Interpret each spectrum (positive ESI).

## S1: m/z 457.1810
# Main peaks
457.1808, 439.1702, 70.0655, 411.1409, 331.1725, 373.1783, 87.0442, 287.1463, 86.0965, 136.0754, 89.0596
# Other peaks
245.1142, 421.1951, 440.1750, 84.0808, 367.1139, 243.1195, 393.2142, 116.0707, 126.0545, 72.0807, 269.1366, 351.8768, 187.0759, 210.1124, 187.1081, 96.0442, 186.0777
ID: Mass differences fit H2O to 439.1702, C2H6O to 411.1409. Formula candidates: C20H29N2O10+ (84% of fragment height). If right, neutral C20H28N2O10, [M+H]+. If C20H29N2O10+: assigned ions: 439.1702 C20H27N2O9+, 411.1409 C18H23N2O9+, 367.1139 C16H19N2O8+, 287.1463 C9H23N2O8+, 245.1142 C10H17N2O5+, 243.1195 C7H19N2O7+, 210.1124 C11H16NO3+, 187.1081 C8H15N2O3+, 187.0759 C12H11O2+, 136.0754 C8H10NO+, 126.0545 C6H8NO2+, 116.0707 C5H10NO2+, 96.0442 C5H6NO+, 89.0596 C4H9O2+, 87.0442 C4H7O2+, 86.0965 C5H12N+, 84.0808 C5H10N+, 72.0807 C4H10N+, 70.0655 C4H8N+. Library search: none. Elutes at 1.9 min.

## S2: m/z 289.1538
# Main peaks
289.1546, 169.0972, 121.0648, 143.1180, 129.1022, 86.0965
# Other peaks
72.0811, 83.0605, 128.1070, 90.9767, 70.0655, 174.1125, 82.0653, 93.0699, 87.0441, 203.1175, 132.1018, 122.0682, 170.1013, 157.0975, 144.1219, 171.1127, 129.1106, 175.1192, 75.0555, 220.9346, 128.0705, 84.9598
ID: Formula candidates: C16H21N2O3+ (90% of fragment height). If right, neutral C16H20N2O3, [M+H]+. If C16H21N2O3+: peaks explained: 203.1175 C12H15N2O+, 174.1125 C8H16NO3+, 169.0972 C8H13N2O2+, 157.0975 C7H13N2O2+, 143.1180 C7H15N2O+, 132.1018 C6H14NO2+, 129.1022 C6H13N2O+, 128.1070 C7H14NO+, 121.0648 C8H9O+, 93.0699 C7H9+, 87.0441 C4H7O2+, 86.0965 C5H12N+, 83.0605 C4H7N2+, 82.0653 C5H8N+, 72.0811 C4H10N+, 70.0655 C4H8N+. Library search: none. Elutes at 2.0 min.

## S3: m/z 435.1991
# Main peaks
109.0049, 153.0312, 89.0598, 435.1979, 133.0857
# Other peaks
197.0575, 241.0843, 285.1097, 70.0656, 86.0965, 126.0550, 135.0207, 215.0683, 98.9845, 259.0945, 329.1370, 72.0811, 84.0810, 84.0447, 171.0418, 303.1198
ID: Fragments with one fitting formula: 126.0550 C6H8NO2+, 89.0598 C4H9O2+, 86.0965 C5H12N+, 70.0656 C4H8N+. Possible markers: 89.0598 (polyethylene glycol unit). Formula: undetermined. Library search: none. Elutes at 2.0 min.

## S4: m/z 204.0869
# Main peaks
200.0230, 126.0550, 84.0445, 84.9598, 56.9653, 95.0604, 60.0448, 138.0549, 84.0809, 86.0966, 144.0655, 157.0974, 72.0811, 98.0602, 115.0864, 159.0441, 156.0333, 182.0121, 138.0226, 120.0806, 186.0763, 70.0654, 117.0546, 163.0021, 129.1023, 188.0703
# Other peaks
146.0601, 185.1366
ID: Composition C8H14NO5+; not identified further. Elutes at 2.0 min.

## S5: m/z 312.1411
# Main peaks
312.1411 [C13H23NNaO6+ precursor], 101.0597 [C5H9O2+], 238.1050 [C10H17NNaO4+ (loss of C3H6O2)]
# Other peaks
196.0944 [C8H15NNaO3+ (loss of C5H8O3)], 89.0598 [C4H9O2+], 288.9271, 70.0655 [C4H8N+], 155.1066 [C9H15O2+ (loss of C4H8NNaO4)], 121.0649 [C8H9O+ (loss of C5H14NNaO5)], 87.0440 [C4H7O2+], 86.0965 [C5H12N+], 145.0499 [C6H9O4+ (loss of C7H14NNaO2)], 133.0858, 72.0809 [C4H10N+], 84.0808 [C5H10N+], 211.1444, 73.0287 [C3H5O2+], 248.9010, 294.1326 [C13H21NNaO5+ (loss of H2O)], 293.1485, 251.1248 [C12H20NaO4+ (loss of CH3NO2)], 260.9323, 99.0440 [C5H7O2+], 208.0970 [C11H14NO3+ (loss of C2H9NaO3)], 295.1672, 136.0755 [C8H10NO+ (loss of C5H13NaO5)], 84.9597, 145.0859 [C7H13O3+ (loss of C6H10NNaO3)]
ID: Ion formula probably C13H23NNaO6+. Elutes at 2.0 min.

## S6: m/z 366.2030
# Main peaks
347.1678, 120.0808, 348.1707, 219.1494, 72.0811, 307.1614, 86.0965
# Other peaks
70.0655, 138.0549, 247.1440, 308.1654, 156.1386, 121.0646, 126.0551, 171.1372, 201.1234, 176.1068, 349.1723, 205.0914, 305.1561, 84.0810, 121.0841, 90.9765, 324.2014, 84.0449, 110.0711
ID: Likely formula C18H27N3O5 ([M+H]+, ion C18H28N3O5+). Elutes at 2.0 min.

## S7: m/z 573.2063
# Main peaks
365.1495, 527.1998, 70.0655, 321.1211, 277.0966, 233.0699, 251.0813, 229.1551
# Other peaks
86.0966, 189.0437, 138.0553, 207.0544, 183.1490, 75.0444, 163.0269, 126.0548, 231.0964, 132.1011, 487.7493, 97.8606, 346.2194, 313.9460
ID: Mass differences fit CH2O2 to 527.1998. Formula candidates: C28H33N2O11+ (91% of fragment height). If C28H33N2O11+: peaks explained: 527.1998 C27H31N2O9+, 365.1495 C21H21N2O4+, 277.0966 C17H13N2O2+, 251.0813 C15H11N2O2+, 233.0699 C15H9N2O+, 231.0964 C9H15N2O5+, 229.1551 C11H21N2O3+, 207.0544 C13H7N2O+, 183.1490 C10H19N2O+, 138.0553 C7H8NO2+, 132.1011 C6H14NO2+, 126.0548 C6H8NO2+, 86.0966 C5H12N+, 75.0444 C3H7O2+, 70.0655 C4H8N+. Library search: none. Elutes at 2.0 min.

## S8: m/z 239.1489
# Main peaks
89.0598 [C4H9O2+ from *CCOCCO], 133.0859, 121.0648 [C8H9O+ (loss of C2H14O5)], 84.9598
# Other peaks
234.9613, 216.9505, 239.1465 [C10H23O6+ precursor], 120.0808, 86.0966, 177.1127, 84.0809, 122.0681, 221.1290, 195.1236, 70.0654, 123.0915, 151.0969, 107.0703, 90.0630, 56.9652, 87.0441, 234.0655, 72.0810, 210.0368
ID: Likely pentaethylene glycol, OCCOCCOCCOCCOCCO (C10H22O6, [M+H]+). Likely class: Organooxygen compounds. Elutes at 2.0 min.
Chance of each structure for C10H22O6 [M+H]+: pentaethylene glycol, OCCOCCOCCOCCOCCO: 0.83 | other: 0.17

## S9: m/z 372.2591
# Main peaks
89.0598 [C4H9O2+], 103.0390 [C4H7O3+], 133.0859, 327.2010 [C14H31O8+ (loss of C2H7N)], 147.0652 [C6H11O4+], 177.1122 [C8H17O4+ (loss of C8H21NO4)], 87.0441 [C4H7O2+]
# Other peaks
191.0913 [C8H15O5+ (loss of C8H23NO3)], 70.0654, 337.1493, 235.1180, 131.0704 [C6H11O3+], 86.0964, 103.0754 [C5H11O2+], 341.1806, 73.0286 [C3H5O2+], 156.1385 [C9H18NO+], 99.0441 [C5H7O2+], 279.1435, 239.1490, 163.0972, 207.1240, 215.1398, 59.0496, 107.0703, 283.1742, 134.0892, 90.0630
ID: Likely formula C16H34O8 ([M+NH4]+, ion C16H38NO8+). Elutes at 2.0 min.
Chance of each structure for C16H34O8 [M+NH4]+: CCOCCOCCOCCOCCOCCOCCOCCO: 0.13 | other: 0.87

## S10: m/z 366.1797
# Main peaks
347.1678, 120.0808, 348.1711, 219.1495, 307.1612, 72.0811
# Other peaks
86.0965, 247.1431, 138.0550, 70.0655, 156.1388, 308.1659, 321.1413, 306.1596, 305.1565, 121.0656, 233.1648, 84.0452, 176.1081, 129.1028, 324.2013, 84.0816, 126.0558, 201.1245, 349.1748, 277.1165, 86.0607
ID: Fragments with one fitting formula: 138.0550 C7H8NO2+, 120.0808 C8H10N+, 86.0965 C5H12N+, 72.0811 C4H10N+, 70.0655 C4H8N+. Possible markers: 120.0808 (phenylalanine immonium). Formula: undetermined. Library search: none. Elutes at 2.0 min.

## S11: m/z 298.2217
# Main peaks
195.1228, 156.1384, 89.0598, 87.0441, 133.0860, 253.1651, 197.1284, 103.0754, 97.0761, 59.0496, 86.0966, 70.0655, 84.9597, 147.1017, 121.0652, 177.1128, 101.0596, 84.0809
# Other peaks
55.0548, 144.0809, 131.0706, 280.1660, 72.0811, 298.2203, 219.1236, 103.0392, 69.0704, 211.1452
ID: Mass differences fit C2H7N to 253.1651. Fragments with one fitting formula: 156.1384 C9H18NO+, 97.0761 C5H9N2+, 89.0598 C4H9O2+, 87.0441 C4H7O2+, 86.0966 C5H12N+, 84.0809 C5H10N+, 72.0811 C4H10N+, 70.0655 C4H8N+, 69.0704 C5H9+, 59.0496 C3H7O+, 55.0548 C4H7+. Possible markers: 89.0598 (polyethylene glycol unit), 86.0966 (leucine or isoleucine immonium), 70.0655 (proline immonium). Formula: undetermined. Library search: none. Elutes at 2.0 min.

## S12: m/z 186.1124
# Main peaks
126.0550 [C6H8NO2+ (loss of C3H8O)], 140.1070 [C8H14NO+ (loss of CH2O2)], 84.9598, 84.0445 [C4H6NO+ (loss of C5H10O2)], 144.0656 [C6H10NO3+ (loss of C3H6)], 186.1128 [C9H16NO3+ precursor], 71.0494 [C4H7O+ (loss of C5H9NO2)], 70.0654 [C4H8N+ (loss of C5H8O3)], 112.1121 [C7H14N+ (loss of C2H2O3)], 86.0965 [C5H12N+ (loss of C4H4O3)], 56.9652, 109.0649 [C7H9O+ (loss of C2H7NO2)], 140.1434, 102.9703, 98.0600 [C5H8NO+ (loss of C4H8O2)], 163.0027, 60.0448 [C2H6NO+ (loss of C7H10O2)], 124.0394 [C6H6NO2+ (loss of C3H10O)], 97.0285 [C5H5O2+ (loss of C4H11NO)], 84.0809 [C5H10N+ (loss of C4H6O3)], 168.1017 [C9H14NO2+ (loss of H2O)]
# Other peaks
168.0656, 135.0076, 145.1333, 116.9972, 128.1069 [C7H14NO+ (loss of C2H2O2)], 163.9405, 126.0913 [C7H12NO+ (loss of C2H4O2)]
ID: Likely formula C9H15NO3 ([M+H]+, ion C9H16NO3+). Elutes at 2.0 min.

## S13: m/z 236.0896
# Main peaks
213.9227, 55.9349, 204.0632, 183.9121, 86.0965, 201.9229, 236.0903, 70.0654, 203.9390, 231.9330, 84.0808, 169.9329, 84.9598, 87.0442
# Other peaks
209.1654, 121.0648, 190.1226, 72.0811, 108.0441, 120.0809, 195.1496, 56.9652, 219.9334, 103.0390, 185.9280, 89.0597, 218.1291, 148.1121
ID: Ion formula probably C10H15NNaO4+. This ion alone may not settle the call. Much of the strong signal is not assigned to this ion. Elutes at 2.0 min.

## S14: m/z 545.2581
# Main peaks
229.1546 [C11H21N2O3+], 70.0654 [C4H8N+], 155.0818 [C7H11N2O2+], 127.0865 [C6H11N2O+]
# Other peaks
286.1752 [C13H24N3O4+], 86.0964 [C5H12N+], 230.1582, 138.0548 [C7H8NO2+], 116.0705 [C5H10NO2+], 242.0768 [C9H12N3O5+], 215.1398, 185.0561, 229.1777, 72.0810, 126.0556, 212.1035, 75.0443, 393.2085, 175.0705, 317.1095, 84.0445
ID: Ion formula probably C22H37N6O10+. Elutes at 2.0 min.

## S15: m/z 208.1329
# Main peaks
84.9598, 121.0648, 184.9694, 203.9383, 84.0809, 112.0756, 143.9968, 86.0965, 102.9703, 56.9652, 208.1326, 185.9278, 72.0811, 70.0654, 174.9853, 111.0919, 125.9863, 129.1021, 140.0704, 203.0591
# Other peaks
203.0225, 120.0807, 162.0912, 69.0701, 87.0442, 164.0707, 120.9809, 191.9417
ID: Composition C12H18NO2+; not identified further. Much of the strong signal is not assigned to this ion. Elutes at 2.0 min.

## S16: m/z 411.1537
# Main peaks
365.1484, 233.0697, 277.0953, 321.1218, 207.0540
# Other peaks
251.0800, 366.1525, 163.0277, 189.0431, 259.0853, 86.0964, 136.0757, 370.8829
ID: Mass differences fit CH2O2 to 365.1484. Formula candidates: C14H27N4O8S+ (92% of fragment height). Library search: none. Elutes at 2.0 min.

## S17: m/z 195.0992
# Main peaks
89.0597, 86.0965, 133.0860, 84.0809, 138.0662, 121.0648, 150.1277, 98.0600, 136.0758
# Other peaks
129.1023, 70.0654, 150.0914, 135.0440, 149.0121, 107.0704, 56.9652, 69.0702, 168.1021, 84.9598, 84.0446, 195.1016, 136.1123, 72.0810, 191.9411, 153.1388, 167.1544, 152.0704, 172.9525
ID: Fragments with one fitting formula: 150.0914 C9H12NO+, 138.0662 C6H8N3O+, 136.0758 C8H10NO+, 129.1023 C6H13N2O+, 121.0648 C8H9O+, 107.0704 C4H11O3+, 89.0597 C4H9O2+, 86.0965 C5H12N+, 84.0809 C5H10N+, 70.0654 C4H8N+, 69.0702 C5H9+. Possible markers: 89.0597 (polyethylene glycol unit), 86.0965 (leucine or isoleucine immonium), 84.0809 (lysine or pipecolate immonium). Formula: undetermined. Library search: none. Elutes at 2.1 min.

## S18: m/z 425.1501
# Main peaks
425.1488 [C18H25N4O6S+ precursor], 204.0438, 108.0444 [C6H6NO+], 75.0443 [C3H7O2+], 124.0869 [C6H10N3+], 156.0113 [C6H6NO2S+], 94.0651 [C6H8N+], 341.1499, 238.1073 [C12H16NO4+ (loss of C6H9N3O2S)], 389.1709, 124.0393 [C6H6NO2+], 302.0685 [C12H16NO6S+ (loss of C6H9N3)], 92.0495 [C6H6N+]
# Other peaks
279.0905 [C12H15N4O2S+ (loss of C6H10O4)], 213.1245, 116.0706 [C5H10NO2+], 233.0694 [C7H13N4O3S+ (loss of C11H12O3)], 122.0600 [C7H8NO+], 70.0654 [C4H8N+], 93.0574, 85.0285 [C4H5O2+], 335.1010 [C11H19N4O6S+ (loss of C7H6)], 264.1231 [C14H18NO4+ (loss of C4H7N3O2S)], 379.1274, 198.0912, 251.0801 [C7H15N4O4S+ (loss of C11H10O2)], 118.0652 [C8H8N+], 207.0539 [C5H11N4O3S+]
ID: Likely formula C18H24N4O6S ([M+H]+, ion C18H25N4O6S+). Elutes at 2.1 min.
Chance of each structure for C18H24N4O6S [M+H]+: Cc1cc(C)nc(NS(=O)(=O)c2ccc(NC3OC(C)C(O)C(O)C3O)cc2)n1 (in silico): 0.21 | other: 0.79

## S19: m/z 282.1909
# Main peaks
89.0598 [C4H9O2+ (loss of C8H19NO4)], 133.0859, 282.1909 [C12H28NO6+ precursor], 177.1122 [C8H17O4+ (loss of C4H11NO2)]
# Other peaks
87.0441 [C4H7O2+ (loss of C8H21NO4)], 197.1284, 265.1641
ID: Likely 18-Crown-6, C1COCCOCCOCCOCCOCCO1 (C12H24O6, [M+NH4]+). Likely class: Organooxygen compounds. Elutes at 2.1 min.
Chance of each structure for C12H24O6 [M+NH4]+: 18-Crown-6, C1COCCOCCOCCOCCOCCO1: 0.79 | other: 0.21

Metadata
Source: Homo sapiens
Mass spectrometer: Q Exactive
Study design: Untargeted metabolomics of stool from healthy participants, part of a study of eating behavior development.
Clinical group: healthy
Material: stool
Extract: ethanol-water (9:1)
Method: C18 RP-UHPLC, Q Exactive, positive mode
Title: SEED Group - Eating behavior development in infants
